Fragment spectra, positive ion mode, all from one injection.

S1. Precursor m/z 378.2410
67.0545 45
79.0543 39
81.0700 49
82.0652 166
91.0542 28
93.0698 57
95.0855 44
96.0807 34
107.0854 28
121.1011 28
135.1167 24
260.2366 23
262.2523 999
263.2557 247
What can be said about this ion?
Ion formula C18H37NO5P+; adduct and structure open. Retention 269 s.

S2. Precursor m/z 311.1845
57.0703 211 C4H9+
111.0452 36
153.0560 79
156.0130 34
181.0505 37
191.1095 66
209.1173 999 C12H17O3+
210.1211 185
237.1120 824 C13H17O4+ (C4H10O lost)
238.1151 161
255.1220 186 C13H19O5+ (C4H8 lost)
269.1161 69
293.1779 80
311.1880 65 C17H27O5+ precursor
Identity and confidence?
Likely formula C17H26O5 ([M+H]+, ion C17H27O5+). Retention 267 s.

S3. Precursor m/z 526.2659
85.0284 102 C4H5O2+
113.0233 67 C5H5O3+
141.0183 393 C6H5O4+
159.0288 77 C6H7O5+
165.0910 69 C10H13O2+
191.1068 501 C12H15O2+
205.1224 492 C13H17O2+
206.1288 80
217.1225 91 C14H17O2+
245.1533 196 C16H21O2+
287.1998 999 C19H27O2+
288.2029 211
463.2327 490 C25H35O8+ (CH5NO2 lost)
464.2366 167
Identity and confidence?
Likely formula C26H36O10 ([M+NH4]+, ion C26H40NO10+). Class: Prenol lipids. Retention 270 s.

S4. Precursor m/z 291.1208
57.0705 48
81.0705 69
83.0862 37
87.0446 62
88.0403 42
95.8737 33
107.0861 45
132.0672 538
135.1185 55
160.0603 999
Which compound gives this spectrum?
Ion formula C14H20NaO5+; adduct and structure open. This ion alone may not settle the call. Some main peaks are unassigned, so the spectrum may be mixed. Retention 270 s.

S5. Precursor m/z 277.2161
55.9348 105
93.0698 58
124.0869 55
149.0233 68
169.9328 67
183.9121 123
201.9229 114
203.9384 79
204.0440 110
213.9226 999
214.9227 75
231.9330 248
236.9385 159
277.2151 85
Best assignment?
Best ion formula, uncertain: C18H29O2+. Some main peaks are unassigned, so the spectrum may be mixed. Retention 271 s.

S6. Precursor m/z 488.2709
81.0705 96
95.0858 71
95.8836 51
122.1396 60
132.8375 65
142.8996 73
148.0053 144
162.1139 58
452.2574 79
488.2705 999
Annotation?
Best ion formula, uncertain: C33H34N3O+. This scan alone may not settle the call. Retention 267 s.

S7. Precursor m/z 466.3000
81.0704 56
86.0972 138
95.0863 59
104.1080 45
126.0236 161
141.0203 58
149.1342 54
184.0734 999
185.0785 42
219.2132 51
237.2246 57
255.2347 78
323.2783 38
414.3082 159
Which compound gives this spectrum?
Small ions: 95.0863 C7H11+, 86.0972 C5H12N+, 81.0704 C6H9+. Retention 266 s.

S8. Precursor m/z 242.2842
57.0703 190 C4H9+
67.0548 26
71.0857 212 C5H11+
83.0862 25 C6H11+
95.0860 54
109.1023 25
121.1025 31
128.9512 23
130.1608 80
189.1651 19
220.9080 25
226.0847 29
226.1837 25
242.2838 999 C16H36N+ precursor
Best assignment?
Ion formula C16H36N+; adduct and structure open. This scan alone may not settle the call. Retention 264 s.

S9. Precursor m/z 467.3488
76.0394 198 C2H6NO2+
135.1185 63
158.0815 98 C7H12NO3+
175.1483 91 C13H19+
189.1664 74
201.1644 101 C15H21+
215.1795 88 C16H23+
321.2576 114 C24H33+
339.2679 189 C24H35O+
340.2770 74
414.3002 999 C26H40NO3+ (2 H2O + NH3 lost)
415.3037 351
432.3112 155 C26H42NO4+ (H2O + NH3 lost)
433.3224 75
What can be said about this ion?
[M+NH4]+ of C26H43NO5; probably Glycoursodeoxycholic acid, CC(CCC(=O)NCC(=O)O)C1CCC2C3C(O)CC4CC(O)CCC4(C)C3CCC12C or a near isomer. Class: Steroids and steroid derivatives. Retention 262 s.

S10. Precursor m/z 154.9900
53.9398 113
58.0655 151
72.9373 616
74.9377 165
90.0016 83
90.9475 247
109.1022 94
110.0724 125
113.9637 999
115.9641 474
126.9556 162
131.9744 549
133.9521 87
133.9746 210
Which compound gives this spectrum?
Likely inorganic or metal-containing ion. Retention 271 s.

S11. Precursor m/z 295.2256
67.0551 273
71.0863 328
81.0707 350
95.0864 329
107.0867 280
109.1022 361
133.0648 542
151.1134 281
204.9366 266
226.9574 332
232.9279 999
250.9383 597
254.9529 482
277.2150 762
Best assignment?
Neutral losses: H2O to 277.2150. Small ions: 95.0864 C7H11+, 81.0707 C6H9+, 71.0863 C5H11+, 67.0551 C5H7+. Retention 263 s.

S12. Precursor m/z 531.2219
309.1865 369 C21H25O2+
355.1873 791 C20H28NaO4+
356.1949 224 C20H29NaO4+•
531.2170 999 C26H36NaO10+ precursor
Identity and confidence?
Likely formula C26H36O10 ([M+Na]+, ion C26H36NaO10+). Retention 271 s.

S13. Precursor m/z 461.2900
85.0285 260 C4H5O2+
113.0246 94
141.0184 758 C6H5O4+
165.0930 108
191.1069 999 C12H15O2+
205.1224 786 C13H17O2+
217.1220 269 C14H17O2+
245.1529 223 C16H21O2+
251.1793 205 C19H23+
253.1953 179 C19H25+
269.1894 622 C19H25O+
270.1940 171
271.2053 268 C19H27O+
287.1996 654 C19H27O2+
Annotation?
Likely formula C27H40O6 ([M+H]+, ion C27H41O6+). Class: Steroids and steroid derivatives. This scan alone may not settle the call. Retention 268 s.

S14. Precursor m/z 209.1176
56.9652 46
57.0703 111 C4H9+
84.9597 345
102.9702 75
117.9597 34
120.9819 31
125.9863 45
135.0442 140 C8H7O2+ (C4H10O lost)
139.0391 300 C7H7O3+ (C5H10 lost)
143.9969 115
153.0546 443 C8H9O3+ (C4H8 lost)
154.0581 51
203.9382 40
209.1172 999 C12H17O3+ precursor
Annotation?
Best ion formula, uncertain: C12H17O3+. May be an in-source fragment. Retention 268 s.

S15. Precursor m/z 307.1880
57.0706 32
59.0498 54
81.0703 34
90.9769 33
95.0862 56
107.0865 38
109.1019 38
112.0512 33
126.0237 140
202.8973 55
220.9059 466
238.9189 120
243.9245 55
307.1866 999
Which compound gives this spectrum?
Small ions: 109.1019 C8H13+, 107.0865 C8H11+, 95.0862 C7H11+, 81.0703 C6H9+, 59.0498 C3H7O+, 57.0706 C4H9+. Retention 270 s.

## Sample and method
Source: Homo sapiens
MS platform: Q Exactive
Preparation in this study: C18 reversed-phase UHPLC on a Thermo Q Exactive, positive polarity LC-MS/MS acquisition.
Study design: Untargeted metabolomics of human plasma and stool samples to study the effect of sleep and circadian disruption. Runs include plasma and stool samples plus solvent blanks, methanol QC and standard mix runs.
Method: C18 RP-UHPLC, positive mode, Q Exactive
Material: blood plasma
Project: ONR HumanStudy
Accession: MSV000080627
